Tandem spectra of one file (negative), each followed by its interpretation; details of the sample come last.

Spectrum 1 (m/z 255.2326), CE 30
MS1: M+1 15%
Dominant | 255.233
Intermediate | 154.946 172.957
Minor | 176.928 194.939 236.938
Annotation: Tentative composition C16H31O2-. RT 830 s.

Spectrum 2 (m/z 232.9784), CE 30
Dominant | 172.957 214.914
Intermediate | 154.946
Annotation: Reads as inorganic or metal-containing ion. The spectrum may be mixed. RT 829 s.

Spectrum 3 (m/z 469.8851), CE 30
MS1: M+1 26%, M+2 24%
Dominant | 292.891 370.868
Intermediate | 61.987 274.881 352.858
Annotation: Reads as inorganic or metal-containing ion. RT 828 s.

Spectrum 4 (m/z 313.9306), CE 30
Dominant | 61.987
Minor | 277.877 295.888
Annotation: Reads as inorganic or metal-containing ion. RT 829 s.

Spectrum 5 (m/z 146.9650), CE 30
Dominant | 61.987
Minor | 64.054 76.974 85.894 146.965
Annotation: Reads as inorganic or metal-containing ion. RT 829 s.

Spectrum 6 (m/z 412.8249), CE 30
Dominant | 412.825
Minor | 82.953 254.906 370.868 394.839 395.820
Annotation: Reads as inorganic or metal-containing ion. A better scan would help confirm this. RT 828 s.

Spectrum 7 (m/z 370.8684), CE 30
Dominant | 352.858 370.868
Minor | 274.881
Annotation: Reads as inorganic or metal-containing ion. RT 829 s.

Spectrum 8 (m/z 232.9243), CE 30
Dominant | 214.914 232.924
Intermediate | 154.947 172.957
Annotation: Reads as inorganic or metal-containing ion. RT 830 s.

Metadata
Species: Mus musculus
Acquired on: Thermo Q Exactive HF-X Orbitrap
Preparation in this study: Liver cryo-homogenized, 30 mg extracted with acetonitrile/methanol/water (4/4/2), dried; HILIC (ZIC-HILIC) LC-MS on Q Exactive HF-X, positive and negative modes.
Material: Liver
Genotype: hepatic Pptc7 knockout
Method: HILIC negative mode
Treatment: fasting 18 h
Extract: acetonitrile/methanol/water 4/4/2
Data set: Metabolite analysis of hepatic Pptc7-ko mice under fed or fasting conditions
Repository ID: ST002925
